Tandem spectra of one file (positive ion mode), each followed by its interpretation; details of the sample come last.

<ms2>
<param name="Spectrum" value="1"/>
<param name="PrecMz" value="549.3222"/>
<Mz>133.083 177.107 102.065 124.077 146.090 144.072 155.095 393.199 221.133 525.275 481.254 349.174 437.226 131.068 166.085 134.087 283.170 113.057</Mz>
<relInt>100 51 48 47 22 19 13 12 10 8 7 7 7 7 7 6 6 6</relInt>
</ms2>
Best ion formula, uncertain: C38H42N2Na+. This ion alone may not settle the call. Much of the strong signal is not assigned to this ion. Retention time: 350 s.

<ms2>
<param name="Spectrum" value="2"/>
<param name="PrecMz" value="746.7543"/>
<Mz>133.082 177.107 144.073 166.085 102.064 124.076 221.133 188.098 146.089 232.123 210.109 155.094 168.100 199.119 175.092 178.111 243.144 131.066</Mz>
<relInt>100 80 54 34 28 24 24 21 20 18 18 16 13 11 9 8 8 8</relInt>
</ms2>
Fragments with one fitting formula: 124.076 C7H10NO+, 102.064 C3H8N3O+. Retention time: 349 s.

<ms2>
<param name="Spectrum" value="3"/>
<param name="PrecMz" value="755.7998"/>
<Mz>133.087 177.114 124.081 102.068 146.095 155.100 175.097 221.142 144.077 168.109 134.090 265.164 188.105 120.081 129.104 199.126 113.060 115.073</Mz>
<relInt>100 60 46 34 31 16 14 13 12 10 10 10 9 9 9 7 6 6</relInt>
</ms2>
Fragments with one fitting formula: 120.081 C8H10N+, 113.060 C6H9O2+. Retention time: 352 s.

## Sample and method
Organism: Homo sapiens
MS platform: maXis
Method: aqueous extract, maXis
Material: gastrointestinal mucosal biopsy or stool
Project: Human dataset
